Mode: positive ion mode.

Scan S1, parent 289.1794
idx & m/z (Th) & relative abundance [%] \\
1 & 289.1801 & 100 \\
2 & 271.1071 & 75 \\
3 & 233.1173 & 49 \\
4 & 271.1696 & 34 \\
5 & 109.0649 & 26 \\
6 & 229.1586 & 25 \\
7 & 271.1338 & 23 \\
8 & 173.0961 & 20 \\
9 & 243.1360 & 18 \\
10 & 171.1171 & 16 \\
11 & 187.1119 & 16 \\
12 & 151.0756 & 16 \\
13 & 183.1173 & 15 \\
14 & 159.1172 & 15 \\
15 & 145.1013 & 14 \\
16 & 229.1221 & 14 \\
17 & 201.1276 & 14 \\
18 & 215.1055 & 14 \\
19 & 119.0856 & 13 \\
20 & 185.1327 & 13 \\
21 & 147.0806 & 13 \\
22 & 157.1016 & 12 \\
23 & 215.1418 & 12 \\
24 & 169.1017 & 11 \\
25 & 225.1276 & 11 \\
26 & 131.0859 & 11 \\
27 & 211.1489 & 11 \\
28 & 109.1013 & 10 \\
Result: Fragments with one fitting formula: 171.1171 C13H15+, 169.1017 C13H13+, 159.1172 C12H15+, 151.0756 C9H11O2+, 131.0859 C10H11+, 119.0856 C9H11+, 109.1013 C8H13+, 109.0649 C7H9O+. Formula: undetermined. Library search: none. Eluted at 6.2 min.

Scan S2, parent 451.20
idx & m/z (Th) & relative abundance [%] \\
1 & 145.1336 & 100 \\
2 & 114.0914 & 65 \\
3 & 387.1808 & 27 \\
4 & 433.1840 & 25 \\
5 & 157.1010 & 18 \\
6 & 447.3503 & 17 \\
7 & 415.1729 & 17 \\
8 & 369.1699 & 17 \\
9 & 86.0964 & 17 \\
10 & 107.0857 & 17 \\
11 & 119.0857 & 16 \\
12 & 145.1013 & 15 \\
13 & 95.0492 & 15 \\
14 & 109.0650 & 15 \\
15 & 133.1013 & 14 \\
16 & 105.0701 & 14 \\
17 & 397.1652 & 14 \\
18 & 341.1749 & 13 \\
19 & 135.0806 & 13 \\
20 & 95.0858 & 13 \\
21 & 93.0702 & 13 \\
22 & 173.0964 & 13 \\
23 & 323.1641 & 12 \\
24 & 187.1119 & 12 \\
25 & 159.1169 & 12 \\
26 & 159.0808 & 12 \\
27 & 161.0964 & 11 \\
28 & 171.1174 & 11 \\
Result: Fragments with one fitting formula: 145.1336 C7H17N2O+, 119.0857 C9H11+, 114.0914 C6H12NO+, 109.0650 C7H9O+, 107.0857 C8H11+, 105.0701 C8H9+, 95.0492 C6H7O+, 86.0964 C5H12N+. Possible markers: 86.0964 (leucine or isoleucine immonium). Formula: undetermined. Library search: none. Eluted at 6.2 min.

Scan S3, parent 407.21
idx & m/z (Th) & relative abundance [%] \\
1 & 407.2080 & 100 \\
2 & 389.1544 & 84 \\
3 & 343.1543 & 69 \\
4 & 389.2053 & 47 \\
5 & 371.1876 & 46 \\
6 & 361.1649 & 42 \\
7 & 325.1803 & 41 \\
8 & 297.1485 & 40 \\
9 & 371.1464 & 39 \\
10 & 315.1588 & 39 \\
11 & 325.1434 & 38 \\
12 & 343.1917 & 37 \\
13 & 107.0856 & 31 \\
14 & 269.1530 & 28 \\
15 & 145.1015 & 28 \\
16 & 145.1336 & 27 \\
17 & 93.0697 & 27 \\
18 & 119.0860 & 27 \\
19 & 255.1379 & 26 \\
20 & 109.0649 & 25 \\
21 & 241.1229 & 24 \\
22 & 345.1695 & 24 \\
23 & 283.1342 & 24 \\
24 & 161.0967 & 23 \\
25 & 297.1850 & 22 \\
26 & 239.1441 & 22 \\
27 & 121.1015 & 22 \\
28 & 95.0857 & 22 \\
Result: Fragments with one fitting formula: 145.1336 C7H17N2O+, 121.1015 C9H13+, 119.0860 C9H11+, 109.0649 C7H9O+, 107.0856 C8H11+, 95.0857 C7H11+, 93.0697 C7H9+. Formula: undetermined. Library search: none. Eluted at 6.2 min.

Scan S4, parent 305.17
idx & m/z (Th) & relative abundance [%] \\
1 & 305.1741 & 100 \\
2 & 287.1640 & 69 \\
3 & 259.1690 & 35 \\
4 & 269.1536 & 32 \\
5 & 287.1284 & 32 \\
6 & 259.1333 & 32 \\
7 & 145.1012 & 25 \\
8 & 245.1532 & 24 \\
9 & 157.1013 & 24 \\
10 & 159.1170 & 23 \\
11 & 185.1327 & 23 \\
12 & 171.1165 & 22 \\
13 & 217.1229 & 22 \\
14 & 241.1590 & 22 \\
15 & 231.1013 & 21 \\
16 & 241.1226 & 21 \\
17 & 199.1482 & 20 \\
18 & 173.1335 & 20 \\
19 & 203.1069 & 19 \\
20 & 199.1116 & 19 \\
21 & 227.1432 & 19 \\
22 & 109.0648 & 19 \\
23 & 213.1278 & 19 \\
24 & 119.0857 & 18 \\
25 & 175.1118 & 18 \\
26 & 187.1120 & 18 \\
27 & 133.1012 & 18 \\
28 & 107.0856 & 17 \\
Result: Likely calcium adduct ion: CaC13H31NO2S+. Confidence 0.53. Eluted at 6.2 min.

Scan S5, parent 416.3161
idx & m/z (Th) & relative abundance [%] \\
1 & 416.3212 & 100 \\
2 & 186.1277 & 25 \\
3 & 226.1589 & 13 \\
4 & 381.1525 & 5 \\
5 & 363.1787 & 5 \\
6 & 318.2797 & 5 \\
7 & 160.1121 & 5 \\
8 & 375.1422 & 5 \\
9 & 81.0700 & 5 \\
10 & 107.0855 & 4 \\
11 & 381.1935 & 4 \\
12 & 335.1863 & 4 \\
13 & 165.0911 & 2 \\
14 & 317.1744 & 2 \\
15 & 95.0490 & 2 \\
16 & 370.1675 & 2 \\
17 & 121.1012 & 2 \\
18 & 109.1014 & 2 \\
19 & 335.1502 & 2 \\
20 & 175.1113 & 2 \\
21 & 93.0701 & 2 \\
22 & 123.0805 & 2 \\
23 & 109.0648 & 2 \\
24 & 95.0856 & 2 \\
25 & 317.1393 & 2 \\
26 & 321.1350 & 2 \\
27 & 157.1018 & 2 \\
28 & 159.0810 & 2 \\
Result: Fragments with one fitting formula: 160.1121 C11H14N+, 123.0805 C8H11O+, 121.1012 C9H13+, 109.1014 C8H13+, 107.0855 C8H11+, 95.0490 C6H7O+, 93.0701 C7H9+, 81.0700 C6H9+. Formula: undetermined. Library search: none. Eluted at 6.2 min.

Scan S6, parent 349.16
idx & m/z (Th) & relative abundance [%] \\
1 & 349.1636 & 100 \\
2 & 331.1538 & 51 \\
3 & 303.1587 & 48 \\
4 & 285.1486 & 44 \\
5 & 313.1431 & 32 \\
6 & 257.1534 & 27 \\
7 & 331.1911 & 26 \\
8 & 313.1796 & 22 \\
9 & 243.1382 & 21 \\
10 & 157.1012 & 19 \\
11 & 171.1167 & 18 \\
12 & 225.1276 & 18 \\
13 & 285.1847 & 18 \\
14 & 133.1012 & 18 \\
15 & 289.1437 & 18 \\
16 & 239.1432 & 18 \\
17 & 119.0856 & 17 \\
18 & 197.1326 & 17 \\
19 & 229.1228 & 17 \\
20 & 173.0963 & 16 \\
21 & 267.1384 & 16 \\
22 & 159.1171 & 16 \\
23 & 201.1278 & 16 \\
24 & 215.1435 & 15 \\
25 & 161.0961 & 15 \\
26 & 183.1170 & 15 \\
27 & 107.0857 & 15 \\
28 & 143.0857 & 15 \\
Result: Likely calcium adduct ion: CaC14H31NO4S+. Confidence 0.56. Eluted at 6.2 min.

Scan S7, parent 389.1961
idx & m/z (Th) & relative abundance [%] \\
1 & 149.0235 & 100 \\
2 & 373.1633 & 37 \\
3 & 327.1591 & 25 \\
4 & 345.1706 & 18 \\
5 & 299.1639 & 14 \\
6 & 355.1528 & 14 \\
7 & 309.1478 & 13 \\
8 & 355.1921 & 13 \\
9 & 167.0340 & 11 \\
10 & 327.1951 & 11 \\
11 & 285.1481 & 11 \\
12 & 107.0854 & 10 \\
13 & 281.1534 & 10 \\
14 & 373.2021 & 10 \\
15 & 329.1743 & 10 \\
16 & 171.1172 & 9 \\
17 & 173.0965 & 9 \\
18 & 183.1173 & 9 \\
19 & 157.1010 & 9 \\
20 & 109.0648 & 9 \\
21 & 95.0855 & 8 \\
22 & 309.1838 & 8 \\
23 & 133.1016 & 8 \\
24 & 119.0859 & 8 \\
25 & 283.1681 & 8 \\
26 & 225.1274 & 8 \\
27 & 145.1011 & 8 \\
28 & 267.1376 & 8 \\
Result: Fragments with one fitting formula: 171.1172 C13H15+, 119.0859 C9H11+, 109.0648 C7H9O+, 107.0854 C8H11+, 95.0855 C7H11+. Formula: undetermined. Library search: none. Eluted at 6.2 min.

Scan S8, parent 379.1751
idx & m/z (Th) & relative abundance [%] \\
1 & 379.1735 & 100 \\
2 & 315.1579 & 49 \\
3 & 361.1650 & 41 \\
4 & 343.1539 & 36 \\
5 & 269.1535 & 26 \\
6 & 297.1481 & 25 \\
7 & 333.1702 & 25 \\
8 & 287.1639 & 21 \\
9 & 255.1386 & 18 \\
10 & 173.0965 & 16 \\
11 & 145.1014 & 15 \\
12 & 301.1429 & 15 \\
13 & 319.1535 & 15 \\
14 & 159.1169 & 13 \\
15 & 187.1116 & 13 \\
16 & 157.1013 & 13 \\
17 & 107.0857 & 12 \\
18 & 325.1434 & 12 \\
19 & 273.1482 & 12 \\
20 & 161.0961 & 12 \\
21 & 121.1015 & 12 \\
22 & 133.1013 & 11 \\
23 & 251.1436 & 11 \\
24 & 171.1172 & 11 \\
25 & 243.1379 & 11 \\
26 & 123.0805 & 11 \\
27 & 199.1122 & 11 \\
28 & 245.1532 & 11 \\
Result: Fragments with one fitting formula: 171.1172 C13H15+, 159.1169 C12H15+, 123.0805 C8H11O+, 121.1015 C9H13+, 107.0857 C8H11+. Formula: undetermined. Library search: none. Eluted at 6.2 min.

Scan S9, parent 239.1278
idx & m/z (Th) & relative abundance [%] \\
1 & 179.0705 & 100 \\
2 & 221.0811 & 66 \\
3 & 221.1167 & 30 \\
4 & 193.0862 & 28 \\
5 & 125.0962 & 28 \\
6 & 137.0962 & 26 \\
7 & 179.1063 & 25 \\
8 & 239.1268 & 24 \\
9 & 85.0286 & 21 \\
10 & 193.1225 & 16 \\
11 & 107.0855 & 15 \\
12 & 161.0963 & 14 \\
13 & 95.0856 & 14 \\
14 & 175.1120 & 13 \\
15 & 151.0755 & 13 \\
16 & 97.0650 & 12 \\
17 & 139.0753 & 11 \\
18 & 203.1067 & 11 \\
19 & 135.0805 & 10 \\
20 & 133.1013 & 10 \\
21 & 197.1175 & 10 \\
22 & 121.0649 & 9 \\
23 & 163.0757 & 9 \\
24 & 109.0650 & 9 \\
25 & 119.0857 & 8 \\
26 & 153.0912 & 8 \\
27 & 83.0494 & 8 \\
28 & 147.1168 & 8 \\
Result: Fragments with one fitting formula: 151.0755 C9H11O2+, 137.0962 C9H13O+, 135.0805 C9H11O+, 125.0962 C8H13O+, 107.0855 C8H11+, 97.0650 C6H9O+, 95.0856 C7H11+, 85.0286 C4H5O2+. Formula: undetermined. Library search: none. Eluted at 6.3 min.

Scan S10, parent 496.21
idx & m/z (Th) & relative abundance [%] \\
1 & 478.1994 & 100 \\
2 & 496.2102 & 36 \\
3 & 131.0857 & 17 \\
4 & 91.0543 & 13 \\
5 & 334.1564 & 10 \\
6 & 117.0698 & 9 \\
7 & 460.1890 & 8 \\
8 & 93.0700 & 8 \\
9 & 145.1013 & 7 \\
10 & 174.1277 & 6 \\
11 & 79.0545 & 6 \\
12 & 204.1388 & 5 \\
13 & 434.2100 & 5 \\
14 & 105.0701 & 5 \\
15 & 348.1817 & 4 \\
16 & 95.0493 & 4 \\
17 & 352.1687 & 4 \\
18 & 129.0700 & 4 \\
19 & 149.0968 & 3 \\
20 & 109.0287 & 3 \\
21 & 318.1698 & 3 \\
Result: Fragments with one fitting formula: 174.1277 C12H16N+, 131.0857 C10H11+, 117.0698 C9H9+, 93.0700 C7H9+, 91.0543 C7H7+, 79.0545 C6H7+. Formula: undetermined. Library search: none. Eluted at 6.3 min.

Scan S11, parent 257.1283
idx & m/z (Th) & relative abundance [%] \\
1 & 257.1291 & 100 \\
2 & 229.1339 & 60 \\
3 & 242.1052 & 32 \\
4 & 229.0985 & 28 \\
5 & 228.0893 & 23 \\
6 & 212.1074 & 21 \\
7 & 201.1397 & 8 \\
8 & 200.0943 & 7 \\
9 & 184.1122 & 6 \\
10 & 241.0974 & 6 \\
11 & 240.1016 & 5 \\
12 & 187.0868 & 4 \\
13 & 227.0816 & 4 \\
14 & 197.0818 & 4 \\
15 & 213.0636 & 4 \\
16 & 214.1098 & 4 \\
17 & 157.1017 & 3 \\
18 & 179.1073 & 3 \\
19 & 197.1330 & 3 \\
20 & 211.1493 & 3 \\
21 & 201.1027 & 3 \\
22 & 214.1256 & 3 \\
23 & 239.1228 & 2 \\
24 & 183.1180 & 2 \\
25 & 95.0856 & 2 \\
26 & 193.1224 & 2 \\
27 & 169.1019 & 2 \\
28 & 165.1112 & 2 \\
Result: Formula: undetermined. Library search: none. Eluted at 6.3 min.

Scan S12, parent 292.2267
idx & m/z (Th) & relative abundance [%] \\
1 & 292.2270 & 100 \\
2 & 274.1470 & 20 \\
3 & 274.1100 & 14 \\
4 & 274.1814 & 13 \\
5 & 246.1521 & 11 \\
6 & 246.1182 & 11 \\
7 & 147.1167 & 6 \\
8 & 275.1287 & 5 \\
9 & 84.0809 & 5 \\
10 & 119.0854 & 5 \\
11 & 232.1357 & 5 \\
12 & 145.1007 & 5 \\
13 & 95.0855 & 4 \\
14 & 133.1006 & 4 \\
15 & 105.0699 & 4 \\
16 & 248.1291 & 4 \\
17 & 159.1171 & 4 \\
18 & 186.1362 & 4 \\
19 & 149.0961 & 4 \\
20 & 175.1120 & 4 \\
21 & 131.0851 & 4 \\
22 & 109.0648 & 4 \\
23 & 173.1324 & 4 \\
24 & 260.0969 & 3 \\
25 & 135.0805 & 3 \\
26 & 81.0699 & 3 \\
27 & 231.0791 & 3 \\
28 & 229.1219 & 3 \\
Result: Fragments with one fitting formula: 159.1171 C12H15+, 149.0961 C10H13O+, 147.1167 C11H15+, 131.0851 C10H11+, 119.0854 C9H11+, 105.0699 C8H9+, 95.0855 C7H11+, 84.0809 C5H10N+. Possible markers: 84.0809 (lysine or pipecolate immonium). Formula: undetermined. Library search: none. Eluted at 6.4 min.

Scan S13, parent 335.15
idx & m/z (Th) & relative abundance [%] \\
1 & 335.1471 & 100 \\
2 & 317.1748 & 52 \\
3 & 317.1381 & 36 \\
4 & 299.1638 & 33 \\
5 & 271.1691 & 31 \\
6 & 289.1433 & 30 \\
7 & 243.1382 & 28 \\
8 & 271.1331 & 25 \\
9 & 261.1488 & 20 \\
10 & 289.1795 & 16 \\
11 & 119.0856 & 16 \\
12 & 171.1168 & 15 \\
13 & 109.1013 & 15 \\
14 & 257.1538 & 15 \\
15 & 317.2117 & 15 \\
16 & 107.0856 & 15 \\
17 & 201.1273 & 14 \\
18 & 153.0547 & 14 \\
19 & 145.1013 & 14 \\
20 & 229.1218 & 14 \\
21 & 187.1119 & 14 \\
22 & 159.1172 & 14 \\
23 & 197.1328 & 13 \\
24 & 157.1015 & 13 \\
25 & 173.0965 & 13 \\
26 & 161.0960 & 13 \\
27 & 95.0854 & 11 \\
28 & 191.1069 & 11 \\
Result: Fragments with one fitting formula: 171.1168 C13H15+, 159.1172 C12H15+, 153.0547 C8H9O3+, 119.0856 C9H11+, 109.1013 C8H13+, 107.0856 C8H11+, 95.0854 C7H11+. Formula: undetermined. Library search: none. Eluted at 6.4 min.

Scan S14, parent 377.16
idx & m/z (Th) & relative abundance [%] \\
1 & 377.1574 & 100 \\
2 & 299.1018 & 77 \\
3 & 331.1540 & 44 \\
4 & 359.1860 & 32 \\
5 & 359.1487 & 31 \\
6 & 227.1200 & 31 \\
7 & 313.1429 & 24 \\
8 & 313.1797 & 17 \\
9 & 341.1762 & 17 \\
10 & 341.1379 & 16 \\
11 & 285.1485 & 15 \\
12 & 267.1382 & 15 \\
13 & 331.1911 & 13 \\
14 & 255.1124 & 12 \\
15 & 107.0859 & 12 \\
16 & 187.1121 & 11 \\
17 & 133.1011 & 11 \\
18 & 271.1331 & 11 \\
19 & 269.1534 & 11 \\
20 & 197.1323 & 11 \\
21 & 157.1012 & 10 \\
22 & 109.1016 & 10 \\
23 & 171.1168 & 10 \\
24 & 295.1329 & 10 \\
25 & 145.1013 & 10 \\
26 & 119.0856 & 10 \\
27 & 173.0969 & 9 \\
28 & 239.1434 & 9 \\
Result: Fragments with one fitting formula: 171.1168 C13H15+, 119.0856 C9H11+, 109.1016 C8H13+, 107.0859 C8H11+. Formula: undetermined. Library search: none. Eluted at 6.4 min.

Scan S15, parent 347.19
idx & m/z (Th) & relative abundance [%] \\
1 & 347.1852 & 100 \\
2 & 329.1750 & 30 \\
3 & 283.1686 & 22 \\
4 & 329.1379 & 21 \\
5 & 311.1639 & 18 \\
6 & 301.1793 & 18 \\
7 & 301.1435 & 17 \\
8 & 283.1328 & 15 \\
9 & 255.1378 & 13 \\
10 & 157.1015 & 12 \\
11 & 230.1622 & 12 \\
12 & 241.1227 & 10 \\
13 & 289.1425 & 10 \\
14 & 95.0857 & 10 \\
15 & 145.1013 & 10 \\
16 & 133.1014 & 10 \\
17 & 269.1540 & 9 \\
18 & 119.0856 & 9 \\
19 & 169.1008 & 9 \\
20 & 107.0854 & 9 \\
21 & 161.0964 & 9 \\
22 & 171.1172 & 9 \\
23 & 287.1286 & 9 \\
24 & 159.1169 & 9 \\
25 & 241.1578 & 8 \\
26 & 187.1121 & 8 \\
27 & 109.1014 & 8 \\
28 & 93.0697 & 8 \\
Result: Fragments with one fitting formula: 171.1172 C13H15+, 169.1008 C13H13+, 159.1169 C12H15+, 119.0856 C9H11+, 109.1014 C8H13+, 107.0854 C8H11+, 95.0857 C7H11+, 93.0697 C7H9+. Formula: undetermined. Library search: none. Eluted at 6.4 min.

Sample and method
Source given for the study: environmental samples
Instrument: Q Exactive
Study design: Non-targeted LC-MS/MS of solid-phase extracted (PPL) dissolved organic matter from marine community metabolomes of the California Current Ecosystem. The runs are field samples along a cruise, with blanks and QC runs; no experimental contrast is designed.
Latitude and longitude as deposited: 34.85 N, 121.51 W
Method: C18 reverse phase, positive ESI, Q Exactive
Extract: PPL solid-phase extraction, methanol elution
Material: seawater dissolved organic matter
Dataset: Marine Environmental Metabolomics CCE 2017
